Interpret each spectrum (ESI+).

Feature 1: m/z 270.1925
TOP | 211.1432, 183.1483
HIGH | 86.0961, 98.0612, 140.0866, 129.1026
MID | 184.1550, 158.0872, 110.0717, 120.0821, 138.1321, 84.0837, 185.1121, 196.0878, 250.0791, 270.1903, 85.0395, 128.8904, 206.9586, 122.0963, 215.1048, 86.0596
Tentative composition C12H24N5O2+. Elutes at 103 s.
Assigned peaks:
- 270.1903 precursor
- 211.1432 C11H19N2O2+ loss of CH5N3
- 184.1550 C8H18N5+ loss of C4H6O2
- 183.1483 C10H19N2O+ loss of C2H5N3O
- 129.1026 C6H13N2O+
- 122.0963 C8H12N+
- 110.0717 C5H8N3+
- 86.0961 C5H12N+
- 86.0596 C4H8NO+
- 85.0395 C3H5N2O+
Chance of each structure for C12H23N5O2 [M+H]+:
- cyclo(L-Leu-Arg), CC(C)CC1NC(=O)C(CCCNC(=N)N)NC1=O, p=39%
- CCC(C)C1NC(=O)C(CCCNC(=N)N)NC1=O (in silico), p=3%
- something else, p=58%

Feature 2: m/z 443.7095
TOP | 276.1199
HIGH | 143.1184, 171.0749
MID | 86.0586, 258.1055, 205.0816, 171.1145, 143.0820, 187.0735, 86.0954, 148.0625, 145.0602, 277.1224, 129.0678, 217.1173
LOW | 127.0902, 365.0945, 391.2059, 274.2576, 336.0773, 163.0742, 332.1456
By mass alone: 145.0602 C5H9N2O3+, 143.1184 C7H15N2O+, 86.0954 C5H12N+. Formula: undetermined. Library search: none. Elutes at 107 s.

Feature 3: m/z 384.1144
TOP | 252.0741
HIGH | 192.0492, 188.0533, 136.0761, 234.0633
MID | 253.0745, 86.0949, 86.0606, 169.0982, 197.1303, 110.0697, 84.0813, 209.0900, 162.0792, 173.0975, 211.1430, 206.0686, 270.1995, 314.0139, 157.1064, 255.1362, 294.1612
Tentatively S-N6-succinyladenosine, O=C(O)CC(Nc1ncnc2c1ncn2C1OC(CO)C(O)C1O)C(=O)O (C14H17N5O8, [M+H]+). Class: Purine nucleosides. Elutes at 108 s.
Assigned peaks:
- 206.0686 C10H10N2O3+•
- 188.0533 C5H8N4O4+•
- 162.0792 C9H10N2O+•
- 136.0761 C8H10NO+
- 86.0606 C4H8NO+
- 84.0813 C5H10N+
Chance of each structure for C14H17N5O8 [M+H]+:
- S-N6-succinyladenosine, O=C(O)CC(Nc1ncnc2c1ncn2C1OC(CO)C(O)C1O)C(=O)O, p=63%
- Nc1nc2c(c(=O)[nH]1)n(CC=CC(=O)O)c(=O)n2C1OC(CO)C(O)C1O, p=3%
- O=C(O)CN(CC(=O)O)c1ncnc2c1ncn2C1OC(CO)C(O)C1O, p=3%
- something else, p=31%

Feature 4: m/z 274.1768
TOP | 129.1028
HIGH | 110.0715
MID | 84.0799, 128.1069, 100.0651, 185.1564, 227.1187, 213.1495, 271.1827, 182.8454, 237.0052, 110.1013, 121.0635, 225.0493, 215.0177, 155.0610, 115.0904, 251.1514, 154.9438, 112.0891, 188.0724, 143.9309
C12H24N3O4+; most likely C12H23N3O4 as [M+H]+. No structure assigned. A better scan would help confirm this. Elutes at 114 s.
Assigned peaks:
- 129.1028 C6H13N2O+
- 128.1069 C7H14NO+
- 110.0715 C5H8N3+
- 84.0799 C5H10N+
Chance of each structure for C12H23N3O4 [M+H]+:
- Gly-Val-Val, CC(C)C(NC(=O)C(NC(=O)CN)C(C)C)C(=O)O, p=15%
- something else, p=85%

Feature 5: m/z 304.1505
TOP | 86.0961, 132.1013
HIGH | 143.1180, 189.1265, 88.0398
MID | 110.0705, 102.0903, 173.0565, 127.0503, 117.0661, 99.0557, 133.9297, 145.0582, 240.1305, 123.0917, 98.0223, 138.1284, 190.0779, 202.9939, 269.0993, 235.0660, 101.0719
Tentative composition C12H22N3O6+. Elutes at 115 s.
Assigned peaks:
- 189.1265 C11H15N3+•
- 173.0565 C6H9N2O4+
- 143.1180 C7H15N2O+
- 138.1284 C9H16N+
- 132.1013 C6H14NO2+
- 127.0503 C5H7N2O2+
- 123.0917 C7H11N2+
- 117.0661 C4H9N2O2+
- 110.0705 C5H8N3+
- 102.0903 C5H12NO+
- 99.0557 C4H7N2O+
- 88.0398 C3H6NO2+
- 86.0961 C5H12N+
Chance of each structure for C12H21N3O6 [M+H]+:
- Asp-Gly-Ile, CCC(C)C(NC(=O)CNC(=O)C(N)CC(=O)O)C(=O)O, p=14%
- Gly-Asp-Ile, CCC(C)C(NC(=O)C(CC(=O)O)NC(=O)CN)C(=O)O, p=12%
- Gly-Asp-Leu, CC(C)CC(NC(=O)C(CC(=O)O)NC(=O)CN)C(=O)O, p=9%
- Asp-Gly-Leu, CC(C)CC(NC(=O)CNC(=O)C(N)CC(=O)O)C(=O)O, p=7%
- something else, p=58%

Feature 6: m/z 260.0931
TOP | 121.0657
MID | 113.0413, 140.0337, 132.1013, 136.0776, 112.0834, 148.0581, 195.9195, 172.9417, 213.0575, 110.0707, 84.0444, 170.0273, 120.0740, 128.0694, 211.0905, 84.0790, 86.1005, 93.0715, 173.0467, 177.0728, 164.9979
C14H14NO4+; most likely C14H13NO4 as [M+H]+. No structure assigned. A better scan would help confirm this. Elutes at 116 s.
Assigned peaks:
- 140.0337 C6H6NO3+
- 121.0657 C8H9O+
- 84.0444 C4H6NO+

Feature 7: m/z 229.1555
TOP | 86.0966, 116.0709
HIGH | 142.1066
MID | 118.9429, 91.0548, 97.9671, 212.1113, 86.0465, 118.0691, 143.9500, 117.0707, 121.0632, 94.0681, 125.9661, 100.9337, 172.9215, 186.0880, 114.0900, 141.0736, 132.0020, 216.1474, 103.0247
Tentative composition C11H21N2O3+. Class: Carboxylic acids and derivatives. Elutes at 118 s.
Assigned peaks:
- 117.0707 C9H9+
- 116.0709 C5H10NO2+
- 91.0548 C7H7+
- 86.0966 C5H12N+
Chance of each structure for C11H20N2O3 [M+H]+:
- Leucylproline, CC(C)CC(N)C(=O)N1CCCC1C(=O)O, p=10%
- H-Ile-Pro-OH, CCC(C)C(N)C(=O)N1CCCC1C(=O)O, p=3%
- something else, p=87%

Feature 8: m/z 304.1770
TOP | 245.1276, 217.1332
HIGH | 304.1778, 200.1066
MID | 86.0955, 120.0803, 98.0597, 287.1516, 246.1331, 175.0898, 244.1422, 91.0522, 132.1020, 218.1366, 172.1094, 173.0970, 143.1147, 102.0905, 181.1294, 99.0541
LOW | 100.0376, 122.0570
Likely N=C(N)NCCCC1NC(=O)C(Cc2ccccc2)NC1=O or a close isomer (C15H21N5O2, [M+H]+). Class: Carboxylic acids and derivatives. Elutes at 119 s.
Assigned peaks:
- 304.1778 precursor
- 287.1516 C15H19N4O2+ loss of NH3
- 245.1276 C14H17N2O2+ loss of CH5N3
- 217.1332 C13H17N2O+ loss of C2H5N3O
- 200.1066 C13H14NO+
- 173.0970 C12H13O+
- 132.1020 C6H14NO2+
- 120.0803 C8H10N+
- 102.0905 C5H12NO+
- 98.0597 C5H8NO+
- 86.0955 C5H12N+
Chance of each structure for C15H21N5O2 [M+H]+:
- N=C(N)NCCCC1NC(=O)C(Cc2ccccc2)NC1=O, p=76%
- something else, p=24%

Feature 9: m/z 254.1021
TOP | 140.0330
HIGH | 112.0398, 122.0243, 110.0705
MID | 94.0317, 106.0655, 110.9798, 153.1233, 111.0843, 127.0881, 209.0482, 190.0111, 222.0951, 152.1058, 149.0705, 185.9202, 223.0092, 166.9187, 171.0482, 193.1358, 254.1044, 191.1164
Tentative composition C12H16NO5+. Elutes at 120 s.

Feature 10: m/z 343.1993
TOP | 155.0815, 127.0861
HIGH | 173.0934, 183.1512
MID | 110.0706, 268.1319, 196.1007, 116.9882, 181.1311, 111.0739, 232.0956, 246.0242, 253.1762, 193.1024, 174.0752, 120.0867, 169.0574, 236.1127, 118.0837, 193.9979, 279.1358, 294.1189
Tentative composition C15H27N4O5+. A better scan would help confirm this. Elutes at 121 s.
Assigned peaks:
- 232.0956 C13H14NO3+
- 174.0752 C7H12NO4+
- 155.0815 C7H11N2O2+
- 127.0861 C6H11N2O+
- 110.0706 C5H8N3+

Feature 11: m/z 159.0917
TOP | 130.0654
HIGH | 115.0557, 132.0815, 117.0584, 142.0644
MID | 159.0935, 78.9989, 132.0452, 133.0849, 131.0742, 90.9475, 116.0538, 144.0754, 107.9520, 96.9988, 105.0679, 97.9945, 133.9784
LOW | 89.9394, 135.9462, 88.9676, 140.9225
C10H11N2+; most likely C10H10N2 as [M+H]+. No structure assigned. A better scan would help confirm this. Elutes at 122 s.
Assigned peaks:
- 142.0644 C10H8N+ loss of NH3
- 132.0815 C9H10N+ loss of HCN
- 130.0654 C9H8N+ loss of CH3N
Chance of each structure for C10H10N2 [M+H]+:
- 1,2,3,4-tetrahydropyrrolo[2,3-b]indole, c1ccc2c3c([nH]c2c1)NCC3, p=26%
- 4-(1H-pyridin-4-ylidene)-1H-pyridine, C1=CC(=C2C=CNC=C2)C=CN1, p=6%
- 3-(aziridin-2-yl)-1H-indole, c1ccc2c(C3CN3)c[nH]c2c1, p=4%
- 1,2,3,4-tetrahydropyrrolo[3,4-b]indole, c1ccc2c3c([nH]c2c1)CNC3, p=4%
- 2-(1H-indol-3-yl)ethanimine, N=CCc1c[nH]c2ccccc12, p=3%
- something else, p=57%

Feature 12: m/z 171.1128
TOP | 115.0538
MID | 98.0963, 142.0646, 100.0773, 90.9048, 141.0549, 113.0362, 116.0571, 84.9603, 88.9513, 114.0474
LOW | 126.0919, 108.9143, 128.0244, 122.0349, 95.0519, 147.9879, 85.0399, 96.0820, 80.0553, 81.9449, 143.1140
Tentative composition C8H15N2O2+. Much of the strong signal is not assigned to this ion. Elutes at 124 s.

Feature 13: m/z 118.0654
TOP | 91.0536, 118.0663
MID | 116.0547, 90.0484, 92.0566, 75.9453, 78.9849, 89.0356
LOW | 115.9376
Ion formula C8H8N+; adduct and structure open. A better scan would help confirm this. Elutes at 124 s.
Assigned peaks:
- 118.0663 precursor
- 91.0536 C7H7+ loss of HCN

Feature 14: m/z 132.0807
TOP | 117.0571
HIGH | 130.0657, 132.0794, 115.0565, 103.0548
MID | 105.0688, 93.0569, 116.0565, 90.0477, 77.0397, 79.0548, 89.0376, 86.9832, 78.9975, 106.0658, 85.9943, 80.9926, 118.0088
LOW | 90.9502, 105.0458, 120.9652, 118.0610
Ion formula C9H10N+; adduct and structure open. A better scan would help confirm this. Elutes at 124 s.
Assigned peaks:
- 132.0794 precursor
- 117.0571 C8H7N+•
- 106.0658 C7H8N+ loss of C2H2
- 103.0548 C8H7+ loss of CH3N
- 93.0569 C6H7N+•
- 89.0376 C7H5+ loss of C2H5N
- 79.0548 C6H7+ loss of C3H3N

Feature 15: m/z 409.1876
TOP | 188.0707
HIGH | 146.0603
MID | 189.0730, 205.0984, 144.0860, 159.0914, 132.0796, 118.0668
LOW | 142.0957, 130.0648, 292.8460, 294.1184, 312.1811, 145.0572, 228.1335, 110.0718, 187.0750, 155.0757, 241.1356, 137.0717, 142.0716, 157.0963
Ion formula C22H25N4O4+; adduct and structure open. A better scan would help confirm this. Elutes at 125 s.
Assigned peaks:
- 188.0707 C11H10NO2+
- 159.0914 C10H11N2+
- 146.0603 C9H8NO+
- 130.0648 C9H8N+
Chance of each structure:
- Tryptophan, NC(Cc1c[nH]c2ccccc12)C(=O)O as [2M+H]+, p=30%
- NCC(=O)NC(Cc1ccccc1)C(=O)NC(Cc1c[nH]c2ccccc12)C(=O)O as [M+H]+, p=4%
- 3-amino-3-(1H-indol-3-yl)propanoic acid, NC(CC(=O)O)c1c[nH]c2ccccc12 as [2M+H]+, p=3%
- something else, p=63%

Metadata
Organism: Peptoniphilus lacrimalis
Instrument: maXis
Run details: medium: fecal culture medium with bile salts; method: polar C18 reverse phase, positive ESI, maXis Q-ToF; extract: methanol; time: 72 h anaerobic incubation; strain: Peptoniphilus lacrimalis DNF00528; material: bacterial culture
Title: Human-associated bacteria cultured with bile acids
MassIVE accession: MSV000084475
